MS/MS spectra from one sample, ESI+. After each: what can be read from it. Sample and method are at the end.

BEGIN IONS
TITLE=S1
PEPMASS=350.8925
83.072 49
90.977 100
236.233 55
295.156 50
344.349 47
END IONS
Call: Reads as inorganic or metal-containing ion. A better scan would help confirm this. RT = 1.1 min Collision energy 23.

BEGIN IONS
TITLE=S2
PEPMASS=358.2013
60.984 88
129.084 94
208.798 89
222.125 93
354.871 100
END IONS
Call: Tentative composition C21H28NO4+. Much of the strong signal is not assigned to this ion. RT = 1.1 min Collision energy 23.

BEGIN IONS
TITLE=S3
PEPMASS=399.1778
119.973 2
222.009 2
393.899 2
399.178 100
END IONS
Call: Tentative composition C21H28NaO6+. This ion alone may not settle the call. RT = 1.1 min Collision energy 23.

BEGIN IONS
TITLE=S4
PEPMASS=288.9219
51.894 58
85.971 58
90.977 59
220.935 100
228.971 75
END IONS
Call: Reads as inorganic or metal-containing ion. RT = 1.1 min Collision energy 23.

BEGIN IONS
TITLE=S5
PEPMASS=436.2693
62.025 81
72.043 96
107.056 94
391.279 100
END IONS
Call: Tentative composition C24H38NO6+. RT = 1.1 min Collision energy 23.

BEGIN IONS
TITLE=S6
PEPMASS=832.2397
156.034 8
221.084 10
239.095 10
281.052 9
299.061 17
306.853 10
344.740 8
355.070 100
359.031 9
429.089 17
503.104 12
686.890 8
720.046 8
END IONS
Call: Reads as siloxane background ion. RT = 1.2 min Collision energy 23.

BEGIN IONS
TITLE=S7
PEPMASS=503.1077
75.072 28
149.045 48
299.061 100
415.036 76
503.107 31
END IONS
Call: Reads as siloxane background ion. A better scan would help confirm this. RT = 1.2 min Collision energy 23.

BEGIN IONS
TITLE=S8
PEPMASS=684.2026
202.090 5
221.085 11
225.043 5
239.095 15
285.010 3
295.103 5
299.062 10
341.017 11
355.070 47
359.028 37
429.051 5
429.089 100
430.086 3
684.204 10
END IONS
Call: Reads as siloxane background ion. RT = 1.2 min Collision energy 23.

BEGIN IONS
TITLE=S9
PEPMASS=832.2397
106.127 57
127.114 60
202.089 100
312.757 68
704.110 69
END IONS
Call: Reads as siloxane background ion. A better scan would help confirm this. RT = 1.2 min Collision energy 23.

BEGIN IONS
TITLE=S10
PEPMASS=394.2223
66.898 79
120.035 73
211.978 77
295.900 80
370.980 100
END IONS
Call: Tentative composition C21H32NO6+. A better scan would help confirm this. Much of the strong signal is not assigned to this ion. RT = 1.2 min Collision energy 23.

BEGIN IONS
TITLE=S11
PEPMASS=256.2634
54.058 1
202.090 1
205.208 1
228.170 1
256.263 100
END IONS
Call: Tentative composition C16H34NO+. RT = 1.2 min Collision energy 23.

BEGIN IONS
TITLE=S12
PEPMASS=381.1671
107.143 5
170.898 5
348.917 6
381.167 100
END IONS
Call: Tentative composition C21H26NaO5+. This ion alone may not settle the call. RT = 1.2 min Collision energy 23.

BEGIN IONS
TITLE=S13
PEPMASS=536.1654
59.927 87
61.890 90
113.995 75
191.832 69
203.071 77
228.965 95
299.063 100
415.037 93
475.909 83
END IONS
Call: Reads as siloxane background ion. A better scan would help confirm this. RT = 1.2 min Collision energy 23.

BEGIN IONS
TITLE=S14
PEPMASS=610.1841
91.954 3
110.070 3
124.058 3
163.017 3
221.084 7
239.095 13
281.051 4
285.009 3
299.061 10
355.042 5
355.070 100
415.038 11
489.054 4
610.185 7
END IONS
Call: Reads as siloxane background ion. RT = 1.2 min Collision energy 23.

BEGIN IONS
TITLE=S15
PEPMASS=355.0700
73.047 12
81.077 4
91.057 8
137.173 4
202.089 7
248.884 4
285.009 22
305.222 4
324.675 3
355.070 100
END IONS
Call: Reads as siloxane background ion. RT = 1.2 min Collision energy 23.

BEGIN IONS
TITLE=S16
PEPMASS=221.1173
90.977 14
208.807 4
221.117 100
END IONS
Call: Tentative composition C13H17O3+. Possibly formed in the source. RT = 1.2 min Collision energy 23.

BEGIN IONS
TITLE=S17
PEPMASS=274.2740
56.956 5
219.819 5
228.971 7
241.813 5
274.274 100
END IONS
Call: Tentative composition C16H36NO2+. RT = 1.3 min Collision energy 23.

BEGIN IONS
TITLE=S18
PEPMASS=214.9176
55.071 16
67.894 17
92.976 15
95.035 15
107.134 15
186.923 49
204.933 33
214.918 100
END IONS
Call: Reads as inorganic or metal-containing ion. RT = 1.3 min Collision energy 23.

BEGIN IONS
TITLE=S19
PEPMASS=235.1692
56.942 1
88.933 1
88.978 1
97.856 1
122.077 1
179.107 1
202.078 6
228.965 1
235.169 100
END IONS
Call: Tentative composition C15H23O2+. RT = 1.3 min Collision energy 23.

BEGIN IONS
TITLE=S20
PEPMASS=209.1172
122.880 2
135.080 63 C9H11O+ (loss of C3H6O2)
138.094 3
209.117 100 C12H17O3+ precursor
END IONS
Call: C12H17O3+; most likely C12H16O3 as [M+H]+. No structure assigned. RT = 1.3 min Collision energy 23.
Ranked candidates for C12H16O3 [M+H]+: ethyl 2-(4-methoxyphenyl)propanoate, CCOC(=O)C(C)c1ccc(OC)cc1, p=0.10; other, p=0.90

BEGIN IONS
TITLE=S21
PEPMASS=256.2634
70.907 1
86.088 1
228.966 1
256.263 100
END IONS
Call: Tentative composition C16H34NO+. RT = 1.4 min Collision energy 23.

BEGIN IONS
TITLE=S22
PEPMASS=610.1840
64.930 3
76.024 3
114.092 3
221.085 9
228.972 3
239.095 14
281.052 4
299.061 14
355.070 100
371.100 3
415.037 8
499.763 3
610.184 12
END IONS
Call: Reads as siloxane background ion. RT = 1.4 min Collision energy 23.

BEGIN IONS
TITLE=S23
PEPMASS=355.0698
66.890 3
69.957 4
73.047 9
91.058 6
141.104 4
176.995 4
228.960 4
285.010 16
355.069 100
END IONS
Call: Reads as siloxane background ion. RT = 1.4 min Collision energy 23.

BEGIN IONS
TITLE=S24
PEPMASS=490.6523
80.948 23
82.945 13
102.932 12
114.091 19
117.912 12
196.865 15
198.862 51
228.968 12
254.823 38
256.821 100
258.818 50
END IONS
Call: Reads as inorganic or metal-containing ion. RT = 1.5 min Collision energy 23.

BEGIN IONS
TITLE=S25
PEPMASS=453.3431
114.091 5 C6H12NO+
151.013 2
151.921 2
176.830 2
202.090 3
228.160 3 C12H22NO3+
228.969 3
254.108 2
322.249 3 C18H32N3O2+ (loss of C6H13NO2)
341.243 2 C18H33N2O4+ (loss of C6H12N2)
435.333 21 C24H43N4O3+ (loss of H2O)
444.339 9
444.840 10
453.343 100 C24H45N4O4+ precursor
END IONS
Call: Tentative composition C24H45N4O4+. RT = 1.5 min Collision energy 23.
Ranked candidates for C24H44N4O4 [M+H]+: O=C1CCCCCNC(=O)CCCCCNC(=O)CCCCCNC(=O)CCCCCN1, p=0.46; other, p=0.54

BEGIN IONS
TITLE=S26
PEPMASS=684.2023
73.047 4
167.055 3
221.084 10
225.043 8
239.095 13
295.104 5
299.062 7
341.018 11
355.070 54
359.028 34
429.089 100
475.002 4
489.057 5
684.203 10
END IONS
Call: Reads as siloxane background ion. RT = 1.5 min Collision energy 23.

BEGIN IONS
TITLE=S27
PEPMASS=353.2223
55.908 5
59.007 4
80.993 4
102.065 4
103.951 4
162.128 100 C11H16N+ (loss of C11H13NO2)
228.968 5
244.157 44 C15H20N2O+•
253.317 4
322.183 6
323.931 4
335.190 4
335.211 22 C22H27N2O+ (loss of H2O)
353.222 61 C22H29N2O2+ precursor
END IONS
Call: Ion formula C22H29N2O2+; adduct and structure open. A better scan would help confirm this. RT = 1.5 min Collision energy 23.

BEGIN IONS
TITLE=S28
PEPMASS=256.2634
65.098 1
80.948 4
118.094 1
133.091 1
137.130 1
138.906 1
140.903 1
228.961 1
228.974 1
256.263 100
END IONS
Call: Ion formula C16H34NO+; adduct and structure open. Possibly formed in the source. RT = 1.6 min Collision energy 23.

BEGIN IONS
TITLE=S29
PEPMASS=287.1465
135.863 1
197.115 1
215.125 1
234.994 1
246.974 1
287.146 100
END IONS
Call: Tentative composition C12H24NaO6+. RT = 1.6 min Collision energy 23.

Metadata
Organism or sample type: Homo sapiens
MS platform: Thermo Orbitrap Exploris 240
Study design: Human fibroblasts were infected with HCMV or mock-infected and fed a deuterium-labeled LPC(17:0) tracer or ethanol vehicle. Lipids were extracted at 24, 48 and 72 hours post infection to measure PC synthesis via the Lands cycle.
Time: 48 hours post infection
Treatment: mock infection
Material: cultured fibroblast cells
Strain: HFF-hTERT fibroblasts
Run details: infection status: Uninfected
Project: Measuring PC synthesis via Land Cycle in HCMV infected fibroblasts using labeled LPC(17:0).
